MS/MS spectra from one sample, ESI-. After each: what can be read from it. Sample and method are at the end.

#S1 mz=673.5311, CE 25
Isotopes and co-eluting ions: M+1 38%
78.9582 = 12, 168.0429 = 38 [C4H11NO4P-], 673.5317 = 100 [precursor]
-> Ion C37H74N2O6P-, likely [M-H]- of C37H75N2O6P; structure open. It comes off at 8.5 min.

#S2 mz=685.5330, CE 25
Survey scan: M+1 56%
78.9582 = 15, 116.0004 = 3, 116.9451 = 3, 159.9674 = 3, 168.0429 = 39 [C4H11NO4P-], 246.7980 = 3, 301.9536 = 6, 387.7034 = 4,
465.4825 = 4, 685.5328 = 100 [precursor]
-> Ion C38H74N2O6P-, likely [M-H]- of C38H75N2O6P; structure open. A better scan would help confirm this. It comes off at 8.5 min.

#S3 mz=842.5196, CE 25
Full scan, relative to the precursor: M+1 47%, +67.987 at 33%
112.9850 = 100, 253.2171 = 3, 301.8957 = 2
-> Ion formula C42H78NNaO12P-; adduct and structure open. This ion alone may not settle the call. It comes off at 8.5 min.

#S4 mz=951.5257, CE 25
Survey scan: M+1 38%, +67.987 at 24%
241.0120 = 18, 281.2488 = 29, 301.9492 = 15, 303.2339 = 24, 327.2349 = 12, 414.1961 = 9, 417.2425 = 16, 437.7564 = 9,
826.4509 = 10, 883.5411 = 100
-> Tentative composition C48H81NaO15P-. This ion alone may not settle the call. It comes off at 8.5 min.

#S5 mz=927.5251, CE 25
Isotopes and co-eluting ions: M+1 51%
78.9587 = 13 [O3P-], 102.9557 = 30, 241.0122 = 17, 249.8911 = 12, 279.2343 = 14 [C18H31O2-], 281.2500 = 22 [C18H33O2-], 301.9484 = 21, 417.2431 = 18,
859.5384 = 100 [C45H80O13P- loss of CHNaO2], 927.5319 = 12 [precursor]
-> A weak lead: PI 36:3, C45H81O13P, [M-H+HCOONa]-. This ion alone may not settle the call. It comes off at 8.6 min.

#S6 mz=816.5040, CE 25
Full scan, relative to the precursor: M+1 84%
112.9849 = 100, 181.9181 = 8, 253.2172 = 15 [C16H29O2-], 301.9472 = 17, 365.7804 = 9, 401.2481 = 20, 534.2165 = 15, 591.2524 = 8,
722.9058 = 10
-> A weak lead: PC 30:1, C38H74NO8P, [M+CF3COO]-. This ion alone may not settle the call. It comes off at 8.6 min.

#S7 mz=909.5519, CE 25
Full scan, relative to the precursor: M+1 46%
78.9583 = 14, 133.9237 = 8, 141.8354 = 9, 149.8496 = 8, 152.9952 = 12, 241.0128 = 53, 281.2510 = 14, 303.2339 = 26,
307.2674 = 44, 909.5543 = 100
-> Ion formula C49H82O13P-; adduct and structure open. A better scan would help confirm this. It comes off at 8.6 min.

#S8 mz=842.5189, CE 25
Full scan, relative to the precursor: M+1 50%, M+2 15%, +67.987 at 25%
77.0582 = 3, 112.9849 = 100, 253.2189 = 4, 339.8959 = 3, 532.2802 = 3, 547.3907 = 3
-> Ion formula C42H78NNaO12P-; adduct and structure open. This ion alone may not settle the call. It comes off at 8.6 min.

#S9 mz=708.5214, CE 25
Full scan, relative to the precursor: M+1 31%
181.1097 = 5, 199.1713 = 10 [C12H23O2-], 227.2018 = 100 [C14H27O2-], 255.2339 = 82 [C16H31O2-], 438.3028 = 8, 648.4976 = 83 [C35H71NO7P- loss of C2H4O2]
-> A weak lead: PC O-28:0, C36H74NO7P, [M+HCOO]-. It comes off at 8.7 min.

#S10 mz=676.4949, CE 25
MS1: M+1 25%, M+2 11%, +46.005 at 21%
168.0431 = 4 [C4H11NO4P-], 213.1856 = 6, 224.0693 = 3, 227.2021 = 100 [C14H27O2-], 241.2179 = 98 [C15H29O2-], 255.2337 = 5 [C16H31O2-], 452.2826 = 4, 466.2979 = 2,
676.4944 = 20 [precursor]
-> Ion C36H71NO8P-, likely [M-H]- of C36H72NO8P; structure open. Class: Glycerophospholipids. It comes off at 8.7 min.
Chance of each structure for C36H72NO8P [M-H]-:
CCCCCCCCCCCCCCC(=O)OC(COC(=O)CCCCCCCCCCCCC)COP(=O)(O)OCCN(C)C, p=0.13
CCCCCCCCCCCCCCC(=O)OCC(COP(=O)(O)OCCN(C)C)OC(=O)CCCCCCCCCCCCC, p=0.12
not listed, p=0.75

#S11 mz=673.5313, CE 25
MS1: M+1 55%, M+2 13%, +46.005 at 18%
78.9582 = 14, 168.0429 = 38 [C4H11NO4P-], 227.2027 = 1, 253.2175 = 3 [C16H29O2-], 254.2212 = 2, 281.2490 = 1, 550.5959 = 1, 632.8983 = 1,
673.5318 = 100 [precursor]
-> Ion C37H74N2O6P-, likely [M-H]- of C37H75N2O6P; structure open. It comes off at 8.7 min.

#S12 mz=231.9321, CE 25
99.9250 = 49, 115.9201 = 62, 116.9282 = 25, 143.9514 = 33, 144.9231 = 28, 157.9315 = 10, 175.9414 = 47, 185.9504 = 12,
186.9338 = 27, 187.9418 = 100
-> Likely inorganic or metal-containing ion. It comes off at 8.7 min.

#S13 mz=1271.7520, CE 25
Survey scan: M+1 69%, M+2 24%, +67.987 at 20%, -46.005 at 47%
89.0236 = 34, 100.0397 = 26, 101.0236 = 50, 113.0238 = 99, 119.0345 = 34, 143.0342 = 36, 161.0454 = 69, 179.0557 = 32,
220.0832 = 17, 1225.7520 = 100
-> Ion formula C61H111N2O25-; adduct and structure open. It comes off at 8.7 min.

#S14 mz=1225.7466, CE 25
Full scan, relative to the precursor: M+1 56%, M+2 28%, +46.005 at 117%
89.0236 = 62, 101.0239 = 49 [C4H5O3-], 113.0238 = 73 [C5H5O3-], 119.0342 = 37, 143.0347 = 31 [C6H7O4-], 161.0454 = 49 [C6H9O5-], 179.0558 = 61 [C6H11O6-], 698.5605 = 42,
860.6172 = 28 [C49H84N2O10-•], 1225.7449 = 100 [precursor]
-> Tentatively CCCCCCCCCCCCCC=CC(O)C(COC1OC(CO)C(OC2OC(CO)C(OC3OC(CO)C(O)C(O)C3NC(C)=O)C(OC3OC(CO)C(O)C(O)C3O)C2O)C(O)C1O)NC(=O)CCCCCCCCCCCCCCC or a related isomer (C60H110N2O23, [M-H]-). Class: Sphingolipids. It comes off at 8.7 min.

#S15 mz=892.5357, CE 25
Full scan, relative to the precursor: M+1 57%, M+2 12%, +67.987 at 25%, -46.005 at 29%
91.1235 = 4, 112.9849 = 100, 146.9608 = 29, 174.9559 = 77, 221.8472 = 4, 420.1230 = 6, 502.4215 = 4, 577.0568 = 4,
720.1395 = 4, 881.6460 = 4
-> Ion formula C46H80NNaO12P-; adduct and structure open. This ion alone may not settle the call. It comes off at 8.7 min.

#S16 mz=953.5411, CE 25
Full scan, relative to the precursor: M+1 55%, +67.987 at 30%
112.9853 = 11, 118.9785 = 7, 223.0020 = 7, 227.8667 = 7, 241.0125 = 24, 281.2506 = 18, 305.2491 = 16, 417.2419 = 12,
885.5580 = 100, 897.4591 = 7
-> Tentative composition C48H83NaO15P-. This ion alone may not settle the call. It comes off at 8.8 min.

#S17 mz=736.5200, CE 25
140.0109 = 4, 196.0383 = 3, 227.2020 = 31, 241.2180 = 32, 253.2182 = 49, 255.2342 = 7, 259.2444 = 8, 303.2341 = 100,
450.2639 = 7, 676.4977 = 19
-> Tentative formulas, best first: C45H70NO7- (score 0.23, explains 89%). The spectrum may be mixed. It comes off at 8.8 min.

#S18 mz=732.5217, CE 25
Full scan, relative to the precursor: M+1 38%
78.9582 = 27, 152.9958 = 36 [C3H6O5P-], 225.1864 = 73 [C14H25O2-], 227.2021 = 100 [C14H27O2-], 253.2179 = 95 [C16H29O2-], 255.2337 = 87 [C16H31O2-], 391.2266 = 48 [C19H36O6P-], 409.2394 = 19,
645.4526 = 47 [C35H66O8P- loss of C4H9NO], 672.5009 = 58 [C37H71NO7P- loss of C2H4O2]
-> Tentative composition C39H75NO9P-. It comes off at 8.8 min.

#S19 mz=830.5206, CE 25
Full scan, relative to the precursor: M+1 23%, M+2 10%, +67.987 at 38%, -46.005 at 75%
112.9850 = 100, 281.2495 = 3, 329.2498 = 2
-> Tentative composition C43H77NO12P-. This ion alone may not settle the call. Some main peaks are unassigned, so the spectrum may be mixed. It comes off at 8.9 min.

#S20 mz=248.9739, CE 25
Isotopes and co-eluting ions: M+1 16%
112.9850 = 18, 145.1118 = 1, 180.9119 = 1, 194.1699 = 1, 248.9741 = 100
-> Likely inorganic or metal-containing ion. It comes off at 8.9 min.

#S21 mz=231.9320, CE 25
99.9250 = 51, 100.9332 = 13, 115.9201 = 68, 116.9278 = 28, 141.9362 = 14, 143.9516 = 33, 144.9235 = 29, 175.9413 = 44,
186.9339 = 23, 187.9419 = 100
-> Likely inorganic or metal-containing ion. It comes off at 8.9 min.

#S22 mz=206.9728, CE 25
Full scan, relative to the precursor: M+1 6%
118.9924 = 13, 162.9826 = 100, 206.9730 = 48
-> Likely inorganic or metal-containing ion. It comes off at 8.9 min.

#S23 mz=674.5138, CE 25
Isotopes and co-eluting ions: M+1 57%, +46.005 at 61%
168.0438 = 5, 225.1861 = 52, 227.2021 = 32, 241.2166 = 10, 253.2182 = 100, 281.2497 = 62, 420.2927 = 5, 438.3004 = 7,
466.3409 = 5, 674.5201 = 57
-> Tentative formulas, best first: C39H68N3O6- (score 0.48, explains 78%). It comes off at 8.9 min.

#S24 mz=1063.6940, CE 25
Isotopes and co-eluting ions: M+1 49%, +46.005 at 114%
89.0236 = 34, 101.0236 = 45, 113.0238 = 36 [C5H5O3-], 119.0342 = 31, 161.0457 = 19 [C6H9O5-], 179.0558 = 17 [C6H11O6-], 536.5038 = 19, 698.5589 = 22 [C40H76NO8-],
860.6151 = 27 [C46H86NO13-], 1063.6948 = 100 [precursor]
-> Ion formula C54H99N2O18-; adduct and structure open. Class: Sphingolipids. It comes off at 9.0 min.

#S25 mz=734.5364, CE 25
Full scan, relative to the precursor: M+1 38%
168.0421 = 6, 225.1864 = 70 [C14H25O2-], 227.2016 = 40 [C14H27O2-], 253.2180 = 89 [C16H29O2-], 255.2342 = 9 [C16H31O2-], 271.2279 = 11 [C16H31O3-], 281.2497 = 57 [C18H33O2-], 282.2542 = 14,
438.3015 = 6 [C21H45NO6P-], 674.5187 = 100
-> Tentative composition C39H77NO9P-. Class: Glycerophospholipids. It comes off at 9.0 min.

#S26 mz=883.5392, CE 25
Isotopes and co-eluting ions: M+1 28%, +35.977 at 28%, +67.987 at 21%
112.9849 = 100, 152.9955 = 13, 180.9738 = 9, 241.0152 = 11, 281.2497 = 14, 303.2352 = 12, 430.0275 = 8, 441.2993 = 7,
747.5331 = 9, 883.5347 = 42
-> Ion formula C47H80O13P-; adduct and structure open. A better scan would help confirm this. Some main peaks are unassigned, so the spectrum may be mixed. It comes off at 9.0 min.

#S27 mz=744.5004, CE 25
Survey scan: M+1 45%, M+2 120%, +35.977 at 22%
229.1971 = 10 [C17H25-], 255.2337 = 5 [C16H31O2-], 281.2510 = 14, 283.2439 = 49 [C21H31-], 327.2343 = 100 [C22H31O2-], 327.2763 = 6, 416.2585 = 9 [C21H39NO5P-], 434.2696 = 36 [C21H41NO6P-],
551.0917 = 4, 744.4991 = 23 [precursor]
-> A weak lead: PE O-38:8, C43H72NO7P, [M-H]-. It comes off at 9.0 min.

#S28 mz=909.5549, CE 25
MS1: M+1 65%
152.9957 = 17 [C3H6O5P-], 223.0012 = 9 [C6H8O7P-], 241.0124 = 39 [C6H10O8P-], 281.2490 = 24 [C18H33O2-], 283.2688 = 39, 327.2347 = 20 [C22H31O2-], 419.2579 = 20 [C21H40O6P-], 581.3109 = 16 [C27H50O11P-],
773.5333 = 12, 909.5538 = 100 [precursor]
-> Ion formula C49H82O13P-; adduct and structure open. Class: Glycerophospholipids. It comes off at 9.0 min.

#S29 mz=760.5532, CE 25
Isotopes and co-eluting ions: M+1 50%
225.1864 = 14 [C14H25O2-], 227.2024 = 9 [C14H27O2-], 251.2034 = 8 [C16H27O2-], 253.2180 = 100 [C16H29O2-], 281.2525 = 6, 283.2440 = 19 [C21H31-], 327.2346 = 37 [C22H31O2-], 450.3017 = 6 [C22H45NO6P-],
464.3195 = 6, 700.5307 = 45 [C39H75NO7P- loss of C2H4O2]
-> Tentative composition C41H79NO9P-. Class: Glycerophospholipids. It comes off at 9.0 min.

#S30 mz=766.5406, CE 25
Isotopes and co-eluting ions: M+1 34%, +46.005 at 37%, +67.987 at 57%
168.0422 = 6, 253.2181 = 31 [C16H29O2-], 255.2343 = 6 [C16H31O2-], 277.2183 = 73 [C18H29O2-], 279.2340 = 100 [C18H31O2-], 281.2497 = 45 [C18H33O2-], 305.2498 = 45 [C20H33O2-], 329.2499 = 8 [C22H33O2-],
706.5451 = 6, 766.5417 = 31 [precursor]
-> Ion C43H77NO8P-, likely [M-H]- of C43H78NO8P; structure open. Class: Glycerophospholipids. It comes off at 9.0 min.
Chance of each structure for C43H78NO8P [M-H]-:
CCC=CCC=CCC=CCCCCCCCC(=O)OCC(COP(=O)(O)OCCN(C)C)OC(=O)CCCCCCCC=CCCCCCCCC, p=0.13
not listed, p=0.87

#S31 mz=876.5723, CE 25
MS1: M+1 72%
101.0237 = 21, 253.2184 = 31 [C16H29O2-], 279.2332 = 40 [C18H31O2-], 281.2497 = 100 [C18H33O2-], 301.2189 = 30, 303.2348 = 45, 305.2498 = 28, 327.2346 = 22,
329.2491 = 34 [C22H33O2-], 816.5550 = 51
-> Tentative composition C43H81F3NO13-. This ion alone may not settle the call. It comes off at 9.0 min.

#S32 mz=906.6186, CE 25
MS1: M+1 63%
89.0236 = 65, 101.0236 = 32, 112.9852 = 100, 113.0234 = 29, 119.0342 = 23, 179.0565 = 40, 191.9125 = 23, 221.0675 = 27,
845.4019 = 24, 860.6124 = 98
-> Ion formula C47H88NO15-; adduct and structure open. It comes off at 9.1 min.

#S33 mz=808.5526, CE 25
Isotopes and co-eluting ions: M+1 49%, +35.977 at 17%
152.9957 = 15 [C3H6O5P-], 214.2059 = 11, 255.2343 = 12 [C16H31O2-], 257.2288 = 18 [C19H29-], 281.2508 = 9, 283.2649 = 10 [C18H35O2-], 301.2189 = 100 [C20H29O2-], 303.2343 = 42 [C20H31O2-],
464.3188 = 19, 748.5359 = 59
-> A weak lead: PC O-36:6, C44H78NO7P, [M+HCOO]-. It comes off at 9.1 min.

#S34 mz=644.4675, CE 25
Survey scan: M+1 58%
194.1967 = 4, 199.1705 = 24 [C12H23O2-], 227.2019 = 8 [C14H27O2-], 253.2183 = 38 [C16H29O2-], 281.2493 = 100 [C18H33O2-], 380.2238 = 7, 445.2323 = 5, 644.4669 = 20 [precursor]
-> A weak lead: PE O-30:2, C35H68NO7P, [M-H]-. It comes off at 9.1 min.

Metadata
Species: Homo sapiens
Instrument: ABI Sciex 6600 TripleTOF
Preparation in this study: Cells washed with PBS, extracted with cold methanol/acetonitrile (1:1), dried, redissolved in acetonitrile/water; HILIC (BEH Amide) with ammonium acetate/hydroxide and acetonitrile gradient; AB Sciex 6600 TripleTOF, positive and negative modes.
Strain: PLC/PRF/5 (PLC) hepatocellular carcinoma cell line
Genotype: circLARP2 knockout
Material: Cultured cells
This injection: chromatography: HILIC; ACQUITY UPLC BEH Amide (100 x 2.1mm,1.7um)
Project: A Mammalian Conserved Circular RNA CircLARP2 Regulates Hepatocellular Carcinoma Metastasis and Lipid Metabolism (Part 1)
